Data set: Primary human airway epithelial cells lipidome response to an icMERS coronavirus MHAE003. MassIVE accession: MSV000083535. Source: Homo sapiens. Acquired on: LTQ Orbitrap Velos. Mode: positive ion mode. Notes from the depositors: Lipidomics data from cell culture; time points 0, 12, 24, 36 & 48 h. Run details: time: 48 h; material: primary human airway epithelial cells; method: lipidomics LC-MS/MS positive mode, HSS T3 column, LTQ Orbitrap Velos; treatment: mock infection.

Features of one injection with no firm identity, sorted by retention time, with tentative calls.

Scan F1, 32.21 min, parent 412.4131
95.085 18 C7H11+
97.101 9 C7H13+
109.101 16 C8H13+
111.117 9 C8H15+
113.096 42 C7H13O+
121.101 9 C9H13+
123.116 18 C9H15+
128.070 15
146.081 57
156.137 9
298.310 15 C19H40NO+
338.247 19
394.401 16 C26H52NO+ (loss of H2O)
412.414 100 C26H54NO2+ (precursor)
Call: Tentative composition C26H54NO2+. (p = 0.59)

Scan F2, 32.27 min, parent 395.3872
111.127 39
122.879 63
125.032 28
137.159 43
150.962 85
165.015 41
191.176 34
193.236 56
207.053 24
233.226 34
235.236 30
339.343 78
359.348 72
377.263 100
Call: Ion formula C26H51O2+; adduct and structure open. A better scan would help confirm this. Some main peaks are unassigned, so the spectrum may be mixed.

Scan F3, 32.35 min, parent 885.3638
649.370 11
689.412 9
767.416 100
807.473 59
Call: Tentative composition C53H59O8P2+. A better scan would help confirm this. Some main peaks are unassigned, so the spectrum may be mixed.

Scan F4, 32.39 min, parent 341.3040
95.085 11 C7H11+
97.101 6 C7H13+
103.075 1 C5H11O2+
109.101 8 C8H13+
111.117 3 C8H15+
123.117 4 C9H15+
125.132 1 C9H17+
137.132 2 C10H17+
151.148 1 C11H19+
155.117 1
249.257 1 C18H33+ (loss of C3H8O3)
267.267 3 C18H35O+ (loss of C3H6O2)
285.278 11 C18H37O2+ (loss of C3H4O)
341.304 100 C21H41O3+ (precursor)
Call: Probably MG 18:0, C21H42O4, as [M+H-H2O]+. (p = 0.83)

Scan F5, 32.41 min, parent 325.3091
95.085 72 C7H11+
97.101 100 C7H13+
99.081 26 C6H11O+
109.101 73 C8H13+
111.117 79 C8H15+
121.101 54 C9H13+
123.117 69 C9H15+
125.132 33 C9H17+
135.116 24 C10H15+
137.132 25 C10H17+
149.132 32 C11H17+
163.148 31 C12H19+
289.288 28 C21H37+ (loss of 2 H2O)
307.298 72 C21H39O+ (loss of H2O)
Call: Likely formula C21H40O2 ([M+H]+, ion C21H41O2+). (p = 0.78)

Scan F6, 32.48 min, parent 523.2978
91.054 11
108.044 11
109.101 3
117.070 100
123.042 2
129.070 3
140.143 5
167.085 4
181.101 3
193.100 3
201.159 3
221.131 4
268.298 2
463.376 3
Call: Low-mass fragments fit 140.143 C9H18N+, 117.070 C9H9+, 91.054 C7H7+.

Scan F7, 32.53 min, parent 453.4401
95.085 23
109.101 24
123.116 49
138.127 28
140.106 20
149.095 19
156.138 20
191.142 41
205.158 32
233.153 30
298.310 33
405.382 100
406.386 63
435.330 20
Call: Low-mass fragments fit 138.127 C9H16N+, 123.116 C9H15+, 109.101 C8H13+, 95.085 C7H11+.

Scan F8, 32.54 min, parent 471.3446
109.101 33 C8H13+
135.080 28 C9H11O+
149.096 37 C10H13O+
156.138 33
163.148 40 C12H19+
165.163 28 C12H21+
191.142 33 C13H19O+
205.158 80 C14H21O+
209.153 36 C13H21O2+
215.117 34
229.154 27
233.153 100 C15H21O2+
247.168 27 C16H23O2+
251.163 56 C15H23O3+
Call: Likely formula C30H46O4 ([M+H]+, ion C30H47O4+). (p = 0.79)

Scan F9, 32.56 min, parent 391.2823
95.085 32 C7H11+
97.101 25 C7H13+
109.101 53 C8H13+
110.060 21
111.117 25 C8H15+
121.101 22 C9H13+
123.116 65 C9H15+
137.096 21 C9H13O+
137.132 21 C10H17+
149.023 100 C8H5O3+
264.195 22
306.180 31 C18H26O4+•
307.184 29
372.326 40
Call: Tentative composition C24H39O4+. (p = 0.81)

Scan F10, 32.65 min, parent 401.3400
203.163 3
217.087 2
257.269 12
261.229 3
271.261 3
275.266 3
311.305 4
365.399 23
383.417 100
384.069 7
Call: Tentative composition C27H45O2+. A better scan would help confirm this. Some main peaks are unassigned, so the spectrum may be mixed.

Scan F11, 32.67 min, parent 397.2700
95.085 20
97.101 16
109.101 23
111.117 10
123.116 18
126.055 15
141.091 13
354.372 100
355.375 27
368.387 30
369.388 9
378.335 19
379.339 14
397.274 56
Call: Low-mass fragments fit 123.116 C9H15+, 111.117 C8H15+, 109.101 C8H13+, 97.101 C7H13+, 95.085 C7H11+.

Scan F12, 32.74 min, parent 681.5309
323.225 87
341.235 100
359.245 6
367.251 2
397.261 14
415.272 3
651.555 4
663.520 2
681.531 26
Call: Formula candidates: C37H79O6P2+ 0.51; C39H74N2O5P+ 0.20. Top candidate: [M+H]+ of C37H78O6P2. Under C37H79O6P2+: fragments: 397.261 C19H43O4P2+, 359.245 C16H41O4P2+, 341.235 C16H39O3P2+.

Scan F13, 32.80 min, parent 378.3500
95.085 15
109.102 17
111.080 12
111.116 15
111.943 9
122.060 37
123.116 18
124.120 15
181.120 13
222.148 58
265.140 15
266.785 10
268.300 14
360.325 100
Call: Low-mass fragments fit 123.116 C9H15+, 111.116 C8H15+, 109.102 C8H13+, 95.085 C7H11+.

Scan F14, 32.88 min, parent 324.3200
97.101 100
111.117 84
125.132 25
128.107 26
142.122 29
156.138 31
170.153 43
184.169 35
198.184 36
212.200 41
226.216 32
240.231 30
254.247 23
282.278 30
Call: Low-mass fragments fit 111.117 C8H15+, 97.101 C7H13+.

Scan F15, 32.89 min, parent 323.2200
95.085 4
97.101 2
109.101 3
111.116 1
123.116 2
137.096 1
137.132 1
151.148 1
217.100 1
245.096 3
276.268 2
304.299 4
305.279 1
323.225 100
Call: Low-mass fragments fit 151.148 C11H19+, 137.132 C10H17+, 123.116 C9H15+, 111.116 C8H15+, 109.101 C8H13+, 97.101 C7H13+, 95.085 C7H11+.

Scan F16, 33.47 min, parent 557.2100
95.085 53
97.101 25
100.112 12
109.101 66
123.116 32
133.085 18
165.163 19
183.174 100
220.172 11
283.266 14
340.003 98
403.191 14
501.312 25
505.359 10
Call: Low-mass fragments fit 165.163 C12H21+, 123.116 C9H15+, 109.101 C8H13+, 100.112 C6H14N+, 97.101 C7H13+, 95.085 C7H11+.

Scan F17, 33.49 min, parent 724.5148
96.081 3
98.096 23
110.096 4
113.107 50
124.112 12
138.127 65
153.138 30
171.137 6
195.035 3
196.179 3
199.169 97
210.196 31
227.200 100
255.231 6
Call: Low-mass fragments fit 153.138 C9H17N2+, 138.127 C9H16N+, 124.112 C8H14N+, 113.107 C6H13N2+, 98.096 C6H12N+.

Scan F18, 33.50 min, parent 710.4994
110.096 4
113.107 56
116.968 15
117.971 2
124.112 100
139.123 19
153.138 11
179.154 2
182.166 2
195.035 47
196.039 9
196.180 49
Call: Low-mass fragments fit 153.138 C9H17N2+, 139.123 C8H15N2+, 124.112 C8H14N+, 113.107 C6H13N2+.

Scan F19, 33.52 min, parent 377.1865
95.085 2
109.101 3
123.117 3
209.128 4
265.062 98 C13H14O4P+
292.202 5
293.185 10
294.188 2
302.185 13
303.189 2
321.124 100 C17H22O4P+ (loss of C4H8)
358.248 3
377.187 32 C21H30O4P+ (precursor)
Call: Tentative composition C21H30O4P+. (p = 0.65).
Ranked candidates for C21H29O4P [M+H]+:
  bis(4-tert-butylphenyl) methyl phosphate, COP(=O)(Oc1ccc(C(C)(C)C)cc1)Oc1ccc(C(C)(C)C)cc1 (10%)
  bis(2-tert-butylphenyl) methyl phosphate, COP(=O)(Oc1ccccc1C(C)(C)C)Oc1ccccc1C(C)(C)C (4%)
  other (86%)

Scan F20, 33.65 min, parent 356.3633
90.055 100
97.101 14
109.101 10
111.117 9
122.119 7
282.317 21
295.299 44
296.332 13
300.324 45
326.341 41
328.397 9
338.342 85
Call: Low-mass fragments fit 111.117 C8H15+, 109.101 C8H13+, 97.101 C7H13+, 90.055 C3H8NO2+.

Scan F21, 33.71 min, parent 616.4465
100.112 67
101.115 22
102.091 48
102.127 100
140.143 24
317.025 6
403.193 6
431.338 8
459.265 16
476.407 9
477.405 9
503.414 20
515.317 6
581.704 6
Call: Low-mass fragments fit 140.143 C9H18N+, 102.127 C6H16N+, 100.112 C6H14N+.

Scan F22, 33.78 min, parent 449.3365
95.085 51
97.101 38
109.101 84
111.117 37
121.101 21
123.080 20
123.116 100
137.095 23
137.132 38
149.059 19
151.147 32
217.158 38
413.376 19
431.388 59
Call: Low-mass fragments fit 151.147 C11H19+, 137.132 C10H17+, 123.116 C9H15+, 121.101 C9H13+, 111.117 C8H15+, 109.101 C8H13+, 97.101 C7H13+, 95.085 C7H11+.

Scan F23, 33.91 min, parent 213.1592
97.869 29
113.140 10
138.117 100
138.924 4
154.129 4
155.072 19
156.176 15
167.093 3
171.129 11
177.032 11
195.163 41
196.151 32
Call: Tentative composition C11H21N2O2+. A better scan would help confirm this. Some main peaks are unassigned, so the spectrum may be mixed.

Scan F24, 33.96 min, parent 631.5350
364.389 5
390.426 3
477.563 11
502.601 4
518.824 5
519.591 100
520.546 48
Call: Reads as inorganic or metal-containing ion. (p = 0.80)

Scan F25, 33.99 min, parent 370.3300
95.085 84 C7H11+
97.101 69 C7H13+
109.101 77 C8H13+
111.117 42 C8H15+
123.116 48 C9H15+
137.132 22 C10H17+
151.148 12 C11H19+
284.294 100 C18H38NO+ (loss of C4H6O2)
305.320 19
310.310 19 C20H40NO+ (loss of C2H4O2)
324.325 34 C21H42NO+ (loss of CH2O2)
334.309 38 C22H40NO+ (loss of 2 H2O)
340.356 59
352.324 62
Call: Likely formula C22H43NO3 ([M+H]+, ion C22H44NO3+). (p = 0.80)

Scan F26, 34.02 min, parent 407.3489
95.085 11 C7H11+
97.026 10 C3H6NaO2+
97.101 6 C7H13+
109.101 14 C8H13+
111.117 5 C8H15+
121.101 4 C9H13+
123.080 3 C8H11O+
123.117 16 C9H15+
137.096 3 C9H13O+
137.132 5 C10H17+
151.148 5 C11H19+
165.164 3 C12H21+
351.244 9
407.348 100 C24H48NaO3+ (precursor)
Call: Tentative composition C24H48NaO3+. (p = 0.74)

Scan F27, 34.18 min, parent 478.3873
95.085 49 C7H11+
97.101 39 C7H13+
102.128 67 C6H16N+
103.131 31
109.101 100 C8H13+
110.104 24
121.100 22
123.116 64 C9H15+
137.131 22
293.300 22
396.359 25
405.144 25
460.378 23 C29H50NO3+ (loss of H2O)
460.421 46
Call: Tentative composition C29H52NO4+. (p = 0.88)

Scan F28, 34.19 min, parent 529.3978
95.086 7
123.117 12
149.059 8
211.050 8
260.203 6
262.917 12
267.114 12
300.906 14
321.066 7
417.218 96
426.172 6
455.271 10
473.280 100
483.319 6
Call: Tentative composition C32H53N2O4+. This ion alone may not settle the call. Some main peaks are unassigned, so the spectrum may be mixed.

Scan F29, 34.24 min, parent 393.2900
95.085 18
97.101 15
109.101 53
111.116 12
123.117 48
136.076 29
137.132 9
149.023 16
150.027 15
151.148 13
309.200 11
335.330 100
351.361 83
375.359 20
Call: Low-mass fragments fit 151.148 C11H19+, 137.132 C10H17+, 123.117 C9H15+, 111.116 C8H15+, 109.101 C8H13+, 97.101 C7H13+, 95.085 C7H11+.
